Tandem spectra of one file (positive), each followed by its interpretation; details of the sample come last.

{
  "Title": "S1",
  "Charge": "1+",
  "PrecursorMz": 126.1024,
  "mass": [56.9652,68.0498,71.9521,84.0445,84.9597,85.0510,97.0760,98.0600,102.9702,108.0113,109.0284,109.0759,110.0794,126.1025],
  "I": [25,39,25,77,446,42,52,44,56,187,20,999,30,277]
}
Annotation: Tentative composition C6H12N3+. Another ion of the same compound would help confirm this. (p = 0.90). Elutes at 0.3 min.
Peak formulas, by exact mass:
  97.0760 = C5H9N2+ (CH3N lost)
  109.0759 = C6H9N2+ (NH3 lost)
  126.1025 = C6H12N3+ precursor

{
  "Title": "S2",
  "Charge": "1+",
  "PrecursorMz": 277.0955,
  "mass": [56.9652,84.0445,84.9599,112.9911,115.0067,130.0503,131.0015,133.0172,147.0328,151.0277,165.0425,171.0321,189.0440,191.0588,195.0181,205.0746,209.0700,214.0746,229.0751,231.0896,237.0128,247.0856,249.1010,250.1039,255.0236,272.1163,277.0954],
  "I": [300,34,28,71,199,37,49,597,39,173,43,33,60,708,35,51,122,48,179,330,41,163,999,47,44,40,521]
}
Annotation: Reads as calcium adduct ion (CaC10H21O6+). (p = 0.94). Elutes at 2.3 min.

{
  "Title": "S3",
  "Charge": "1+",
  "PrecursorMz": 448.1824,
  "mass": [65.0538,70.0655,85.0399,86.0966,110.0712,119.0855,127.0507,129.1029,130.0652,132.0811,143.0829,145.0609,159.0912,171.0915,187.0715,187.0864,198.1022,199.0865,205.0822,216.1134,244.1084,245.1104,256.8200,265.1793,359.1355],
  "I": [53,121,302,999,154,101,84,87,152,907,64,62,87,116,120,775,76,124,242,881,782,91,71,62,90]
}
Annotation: Tentative composition C20H26N5O7+. Class: Polypeptides. (p = 0.84). Elutes at 2.2 min.
Peak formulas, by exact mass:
  70.0655 = C4H8N+
  85.0399 = C3H5N2O+
  86.0966 = C5H12N+
  110.0712 = C5H8N3+
  119.0855 = C9H11+
  127.0507 = C5H7N2O2+
  129.1029 = C6H13N2O+
  130.0652 = C9H8N+
  132.0811 = C9H10N+
  145.0609 = C5H9N2O3+
  159.0912 = C10H11N2+
  171.0915 = C11H11N2+
  187.0715 = C7H11N2O4+
  187.0864 = C11H11N2O+
  198.1022 = C12H12N3+
  199.0865 = C12H11N2O+
  205.0822 = C7H13N2O5+
  216.1134 = C12H14N3O+
  244.1084 = C13H14N3O2+
  359.1355 = C17H19N4O5+ (C3H7NO2 lost)

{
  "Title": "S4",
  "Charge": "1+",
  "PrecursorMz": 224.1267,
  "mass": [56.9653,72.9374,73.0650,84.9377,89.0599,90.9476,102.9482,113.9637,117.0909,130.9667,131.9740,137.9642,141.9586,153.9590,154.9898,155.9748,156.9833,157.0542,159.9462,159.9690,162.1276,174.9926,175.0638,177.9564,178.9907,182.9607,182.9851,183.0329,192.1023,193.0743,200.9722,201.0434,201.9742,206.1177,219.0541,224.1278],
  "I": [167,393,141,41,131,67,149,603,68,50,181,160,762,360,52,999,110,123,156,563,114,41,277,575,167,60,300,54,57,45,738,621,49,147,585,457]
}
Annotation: Reads as inorganic or metal-containing ion. (p = 0.80). Elutes at 2.3 min.

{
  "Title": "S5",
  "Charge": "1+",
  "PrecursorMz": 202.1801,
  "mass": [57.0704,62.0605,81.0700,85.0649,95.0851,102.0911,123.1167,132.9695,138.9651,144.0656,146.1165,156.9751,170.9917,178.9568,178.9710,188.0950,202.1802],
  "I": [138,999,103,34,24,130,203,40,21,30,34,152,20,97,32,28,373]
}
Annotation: Likely 4-Hydroxy-1-(2-hydroxyethyl)-2,2,6,6-tetramethylpiperidine, CC1(C)CC(O)CC(C)(C)N1CCO (C11H23NO2, [M+H]+). (p = 0.83). Elutes at 1.8 min.
Candidates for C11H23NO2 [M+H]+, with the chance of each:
  83% 4-Hydroxy-1-(2-hydroxyethyl)-2,2,6,6-tetramethylpiperidine, CC1(C)CC(O)CC(C)(C)N1CCO
  17% not listed
Peak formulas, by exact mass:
  57.0704 = C4H9+ (C7H15NO2 lost)
  62.0605 = C2H8NO+ (C9H16O lost)
  81.0700 = C6H9+ (C5H15NO2 lost)
  102.0911 = C5H12NO+ (C6H12O lost)
  123.1167 = C9H15+ (C2H9NO2 lost)
  202.1802 = C11H24NO2+ precursor

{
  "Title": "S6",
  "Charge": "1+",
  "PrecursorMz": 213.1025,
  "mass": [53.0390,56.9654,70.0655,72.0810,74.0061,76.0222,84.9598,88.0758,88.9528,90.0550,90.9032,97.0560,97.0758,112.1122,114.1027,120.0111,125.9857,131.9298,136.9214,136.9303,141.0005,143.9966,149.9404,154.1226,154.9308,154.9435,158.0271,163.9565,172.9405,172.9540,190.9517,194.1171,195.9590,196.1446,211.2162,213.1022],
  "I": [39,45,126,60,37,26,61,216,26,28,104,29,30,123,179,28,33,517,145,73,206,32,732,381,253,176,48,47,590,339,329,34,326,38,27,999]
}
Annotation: Fragments with one fitting formula: 88.0758 C4H10NO+, 72.0810 C4H10N+, 53.0390 C4H5+. Elutes at 1.0 min.

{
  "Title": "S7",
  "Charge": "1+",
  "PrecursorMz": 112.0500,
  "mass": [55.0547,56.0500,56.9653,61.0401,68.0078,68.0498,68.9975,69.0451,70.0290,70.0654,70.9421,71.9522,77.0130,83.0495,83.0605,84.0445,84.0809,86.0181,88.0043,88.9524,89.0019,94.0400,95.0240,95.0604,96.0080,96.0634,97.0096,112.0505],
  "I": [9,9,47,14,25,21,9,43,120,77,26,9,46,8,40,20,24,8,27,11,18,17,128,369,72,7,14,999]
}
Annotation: C4H6N3O+; most likely C4H5N3O as [M+H]+. No structure assigned. Elutes at 0.3 min.

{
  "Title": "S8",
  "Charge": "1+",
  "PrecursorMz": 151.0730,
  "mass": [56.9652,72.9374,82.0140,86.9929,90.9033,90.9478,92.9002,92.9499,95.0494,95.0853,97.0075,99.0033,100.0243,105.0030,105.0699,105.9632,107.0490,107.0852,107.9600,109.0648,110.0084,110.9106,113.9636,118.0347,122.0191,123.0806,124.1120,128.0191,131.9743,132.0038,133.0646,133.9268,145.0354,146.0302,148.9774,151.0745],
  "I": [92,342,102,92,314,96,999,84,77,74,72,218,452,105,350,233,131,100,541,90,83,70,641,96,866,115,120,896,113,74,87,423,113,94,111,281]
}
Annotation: Fragments with one fitting formula: 109.0648 C7H9O+, 107.0490 C7H7O+, 95.0853 C7H11+, 95.0494 C6H7O+. Elutes at 1.2 min.

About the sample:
Species: Mus musculus
Instrument: Q Exactive
Preparation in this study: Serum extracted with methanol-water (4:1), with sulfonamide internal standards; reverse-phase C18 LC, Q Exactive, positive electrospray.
Material: serum
Strain: C57BL/6N
Extract: methanol-water (4:1)
Method: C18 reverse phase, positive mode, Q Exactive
Treatment: control (no sleep deprivation)
Health: healthy
Project: ONR Primary - plasma
Accession: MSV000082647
